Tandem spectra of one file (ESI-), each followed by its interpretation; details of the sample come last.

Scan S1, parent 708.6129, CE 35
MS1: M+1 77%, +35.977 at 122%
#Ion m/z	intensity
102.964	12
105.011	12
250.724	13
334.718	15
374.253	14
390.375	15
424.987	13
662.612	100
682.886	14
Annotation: Tentatively the lipid Cer 42:2;O3 (C42H81NO4, [M+HCOO]-). (p = 0.69). Observed at 532 s.
Assigned peaks: 374.253: C19H36NO6- | 390.375: C26H48NO- | 662.612: C42H80NO4-

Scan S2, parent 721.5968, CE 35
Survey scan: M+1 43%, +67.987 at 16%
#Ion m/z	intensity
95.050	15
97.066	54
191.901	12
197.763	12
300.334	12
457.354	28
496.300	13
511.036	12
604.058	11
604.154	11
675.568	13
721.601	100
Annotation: Ranked ion formulas (unconfirmed): C44H81O7- (37% of fragment height). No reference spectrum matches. Observed at 531 s.

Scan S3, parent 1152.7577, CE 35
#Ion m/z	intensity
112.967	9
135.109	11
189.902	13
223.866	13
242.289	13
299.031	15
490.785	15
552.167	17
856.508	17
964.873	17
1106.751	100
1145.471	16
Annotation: Composition C59H110NO20-; not identified further. Class: Sphingolipids. A better scan would help confirm this. (p = 0.96). Observed at 525 s.
Assigned peaks: 856.508: C37H78NO20- | 1106.751: C58H108NO18-

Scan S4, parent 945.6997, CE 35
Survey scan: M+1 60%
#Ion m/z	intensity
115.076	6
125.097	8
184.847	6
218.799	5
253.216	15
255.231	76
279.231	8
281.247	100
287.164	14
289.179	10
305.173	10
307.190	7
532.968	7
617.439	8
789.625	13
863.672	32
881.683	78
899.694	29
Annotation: Tentative composition C56H97O11-. (p = 0.88). Observed at 534 s.
Assigned peaks: 115.076: C6H11O2- | 125.097: C8H13O- | 253.216: C16H29O2- | 255.231: C16H31O2- | 279.231: C18H31O2- | 281.247: C18H33O2- | 287.164: C18H23O3- | 289.179: C18H25O3- | 305.173: C18H25O4- | 307.190: C18H27O4- | 617.439: C37H61O7- | 789.625: C48H85O8- | 863.672: C55H91O7- | 881.683: C55H93O8- | 899.694: C55H95O9-

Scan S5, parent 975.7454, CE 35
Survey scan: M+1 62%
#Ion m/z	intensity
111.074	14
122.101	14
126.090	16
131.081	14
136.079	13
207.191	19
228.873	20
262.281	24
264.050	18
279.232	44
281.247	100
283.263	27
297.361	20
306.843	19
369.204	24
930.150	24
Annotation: Likely formula C65H100O6 ([M-H]-, ion C65H99O6-). Some main peaks are unassigned, so the spectrum may be mixed. Observed at 525 s.

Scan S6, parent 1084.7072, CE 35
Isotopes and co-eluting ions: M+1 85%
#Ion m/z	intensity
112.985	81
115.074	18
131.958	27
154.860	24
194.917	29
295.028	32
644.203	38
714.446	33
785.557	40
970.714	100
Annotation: Tentative composition C56H103NNaO17-. This ion alone may not settle the call. (p = 0.87). Observed at 529 s.
Assigned peaks: 112.985: C2H2NaO4- | 714.446: C37H64NO12-

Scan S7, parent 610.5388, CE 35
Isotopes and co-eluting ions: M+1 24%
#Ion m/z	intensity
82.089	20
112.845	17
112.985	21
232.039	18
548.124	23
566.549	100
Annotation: Tentative composition C37H72NO5-. (p = 0.58). Observed at 526 s.
Assigned peaks: 566.549: C36H72NO3-

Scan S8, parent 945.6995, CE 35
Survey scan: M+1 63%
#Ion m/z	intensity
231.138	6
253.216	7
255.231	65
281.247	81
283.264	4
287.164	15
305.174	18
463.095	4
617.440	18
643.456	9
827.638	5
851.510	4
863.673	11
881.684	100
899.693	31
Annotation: Tentative composition C56H97O11-. (p = 0.88). Observed at 524 s.
Assigned peaks: 231.138: C15H19O2- | 253.216: C16H29O2- | 255.231: C16H31O2- | 281.247: C18H33O2- | 283.264: C18H35O2- | 287.164: C18H23O3- | 305.174: C18H25O4- | 617.440: C37H61O7- | 643.456: C39H63O7- | 827.638: C51H87O8- | 863.673: C55H91O7- | 881.684: C55H93O8- | 899.693: C55H95O9-

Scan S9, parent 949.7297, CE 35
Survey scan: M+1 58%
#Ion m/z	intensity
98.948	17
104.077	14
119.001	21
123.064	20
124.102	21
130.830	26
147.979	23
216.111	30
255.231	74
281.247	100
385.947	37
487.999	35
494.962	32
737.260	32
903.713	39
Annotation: Tentative composition C63H97O6-. A better scan would help confirm this. Some main peaks are unassigned, so the spectrum may be mixed. Observed at 527 s.

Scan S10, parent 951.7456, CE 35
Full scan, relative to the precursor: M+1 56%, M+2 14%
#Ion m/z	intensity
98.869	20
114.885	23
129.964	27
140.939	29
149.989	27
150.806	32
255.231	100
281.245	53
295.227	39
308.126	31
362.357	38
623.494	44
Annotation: Tentative composition C63H99O6-. Observed at 530 s.
Assigned peaks: 255.231: C16H31O2- | 281.245: C18H33O2- | 295.227: C18H31O3-

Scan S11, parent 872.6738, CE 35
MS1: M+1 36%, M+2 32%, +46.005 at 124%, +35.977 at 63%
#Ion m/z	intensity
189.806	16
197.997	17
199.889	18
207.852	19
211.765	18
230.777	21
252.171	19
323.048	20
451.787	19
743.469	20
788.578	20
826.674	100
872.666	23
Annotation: Tentative composition C49H94NO11-. A better scan would help confirm this. Observed at 532 s.

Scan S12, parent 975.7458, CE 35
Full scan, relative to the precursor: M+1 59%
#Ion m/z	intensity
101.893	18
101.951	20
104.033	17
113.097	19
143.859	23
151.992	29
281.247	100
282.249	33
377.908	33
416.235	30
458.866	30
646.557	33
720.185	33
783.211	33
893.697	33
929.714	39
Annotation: Tentative composition C65H99O6-. A better scan would help confirm this. Some main peaks are unassigned, so the spectrum may be mixed. Observed at 528 s.

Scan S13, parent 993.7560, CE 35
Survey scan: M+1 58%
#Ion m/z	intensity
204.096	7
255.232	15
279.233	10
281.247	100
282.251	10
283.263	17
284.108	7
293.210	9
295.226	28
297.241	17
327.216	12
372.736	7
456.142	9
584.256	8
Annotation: Tentative composition C65H101O7-. This ion alone may not settle the call. (p = 0.56). Observed at 529 s.
Assigned peaks: 255.232: C16H31O2- | 279.233: C18H31O2- | 281.247: C18H33O2- | 283.263: C18H35O2- | 293.210: C18H29O3- | 295.226: C18H31O3- | 297.241: C18H33O3- | 327.216: C18H31O5-

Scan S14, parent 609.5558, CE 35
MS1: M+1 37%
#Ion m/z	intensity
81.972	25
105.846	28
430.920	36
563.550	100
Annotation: Tentative composition C37H73N2O4-. Class: Fatty Acyls. (p = 0.89). Observed at 529 s.
Assigned peaks: 563.550: C36H71N2O2-

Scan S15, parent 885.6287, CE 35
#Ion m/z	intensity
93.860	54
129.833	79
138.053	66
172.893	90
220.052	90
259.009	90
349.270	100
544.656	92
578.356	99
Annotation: Tentative composition C46H91N2NaO10P-. This ion alone may not settle the call. (p = 0.89). Observed at 526 s.
Assigned peaks: 138.053: C5H9NNaO2-

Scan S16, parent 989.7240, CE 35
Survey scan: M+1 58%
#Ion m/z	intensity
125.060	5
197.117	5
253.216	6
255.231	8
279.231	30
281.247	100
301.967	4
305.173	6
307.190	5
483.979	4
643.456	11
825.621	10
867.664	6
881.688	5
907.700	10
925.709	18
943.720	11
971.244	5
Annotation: Precursor loses CH2O2 to 943.720, CH2O2 + H2O to 925.709. No formula scored well. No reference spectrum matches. Observed at 532 s.

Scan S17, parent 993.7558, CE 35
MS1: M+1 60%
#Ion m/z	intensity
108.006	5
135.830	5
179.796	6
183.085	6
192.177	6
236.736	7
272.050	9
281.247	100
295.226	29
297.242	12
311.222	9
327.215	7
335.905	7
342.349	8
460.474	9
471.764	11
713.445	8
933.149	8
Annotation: Tentative composition C65H101O7-. This ion alone may not settle the call. (p = 0.67). Observed at 525 s.
Assigned peaks: 183.085: C6H15O6- | 281.247: C18H33O2- | 295.226: C18H31O3- | 297.242: C18H33O3- | 311.222: C18H31O4- | 327.215: C18H31O5- | 713.445: C45H61O7-

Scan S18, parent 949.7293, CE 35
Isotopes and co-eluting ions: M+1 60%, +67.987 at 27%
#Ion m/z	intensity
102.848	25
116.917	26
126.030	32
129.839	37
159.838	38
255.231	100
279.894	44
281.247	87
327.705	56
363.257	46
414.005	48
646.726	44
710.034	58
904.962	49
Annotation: Tentative composition C63H97O6-. A better scan would help confirm this. Some main peaks are unassigned, so the spectrum may be mixed. Observed at 530 s.

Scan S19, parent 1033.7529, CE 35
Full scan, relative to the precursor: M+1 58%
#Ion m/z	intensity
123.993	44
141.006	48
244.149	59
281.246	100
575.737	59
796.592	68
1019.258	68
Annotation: Composition C60H105O13-; not identified further. This ion alone may not settle the call. Observed at 534 s.

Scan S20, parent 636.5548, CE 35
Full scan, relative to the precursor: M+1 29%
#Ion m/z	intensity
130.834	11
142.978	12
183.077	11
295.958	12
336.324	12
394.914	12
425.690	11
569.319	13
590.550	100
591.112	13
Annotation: Tentative composition C39H74NO5-. (p = 0.75). Observed at 524 s.
Assigned peaks: 336.324: C22H42NO- | 590.550: C38H72NO3-

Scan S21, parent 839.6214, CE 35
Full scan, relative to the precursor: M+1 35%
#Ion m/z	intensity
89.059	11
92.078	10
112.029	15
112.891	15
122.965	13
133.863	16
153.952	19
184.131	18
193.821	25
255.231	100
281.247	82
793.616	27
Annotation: Tentative composition C45H89N2NaO8P-. This ion alone may not settle the call. (p = 0.84). Observed at 531 s.
Assigned peaks: 184.131: C8H19NNaO2- | 255.231: C16H31O2- | 793.616: C44H87N2NaO6P-

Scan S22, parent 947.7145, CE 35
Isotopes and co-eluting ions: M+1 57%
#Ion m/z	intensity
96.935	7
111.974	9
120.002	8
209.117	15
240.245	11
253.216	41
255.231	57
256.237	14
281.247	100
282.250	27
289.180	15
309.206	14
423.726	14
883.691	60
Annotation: Tentative composition C56H99O11-. (p = 0.64). Observed at 525 s.
Assigned peaks: 209.117: C12H17O3- | 253.216: C16H29O2- | 255.231: C16H31O2- | 281.247: C18H33O2- | 289.180: C18H25O3- | 309.206: C18H29O4-

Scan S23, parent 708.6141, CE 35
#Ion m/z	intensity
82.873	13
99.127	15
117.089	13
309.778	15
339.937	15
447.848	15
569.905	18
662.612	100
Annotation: Tentatively the lipid Cer 42:2;O3 (C42H81NO4, [M+HCOO]-). Some main peaks are unassigned, so the spectrum may be mixed. Observed at 525 s.

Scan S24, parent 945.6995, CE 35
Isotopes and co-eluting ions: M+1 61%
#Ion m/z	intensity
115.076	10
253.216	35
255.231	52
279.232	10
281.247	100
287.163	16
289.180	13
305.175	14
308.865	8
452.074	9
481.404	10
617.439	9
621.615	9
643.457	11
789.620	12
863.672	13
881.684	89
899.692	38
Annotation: Tentative composition C56H97O11-. (p = 0.88). Observed at 531 s.
Assigned peaks: 115.076: C6H11O2- | 253.216: C16H29O2- | 255.231: C16H31O2- | 279.232: C18H31O2- | 281.247: C18H33O2- | 287.163: C18H23O3- | 289.180: C18H25O3- | 305.175: C18H25O4- | 481.404: C33H53O2- | 617.439: C37H61O7- | 621.615: C41H81O3- | 643.457: C39H63O7- | 789.620: C48H85O8- | 863.672: C55H91O7- | 881.684: C55H93O8- | 899.692: C55H95O9-

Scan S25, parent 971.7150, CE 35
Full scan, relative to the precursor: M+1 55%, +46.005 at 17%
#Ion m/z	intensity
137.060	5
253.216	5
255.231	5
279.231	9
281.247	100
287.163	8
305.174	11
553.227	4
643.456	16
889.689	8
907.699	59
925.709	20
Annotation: Tentative composition C58H99O11-. (p = 0.82). Observed at 530 s.
Assigned peaks: 137.060: C8H9O2- | 253.216: C16H29O2- | 255.231: C16H31O2- | 279.231: C18H31O2- | 281.247: C18H33O2- | 287.163: C18H23O3- | 305.174: C18H25O4- | 643.456: C39H63O7- | 889.689: C57H93O7- | 907.699: C57H95O8- | 925.709: C57H97O9-

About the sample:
Sample origin: Homo sapiens
MS platform: Obitrap ID-X Tribrid
Material: tibial bone
Time: 2-10 days (fresh, pre-placement)
Method: HILIC, negative ESI, metabolomics
Decomposition stage: Fresh
Clinical group: deceased body donor
Dataset: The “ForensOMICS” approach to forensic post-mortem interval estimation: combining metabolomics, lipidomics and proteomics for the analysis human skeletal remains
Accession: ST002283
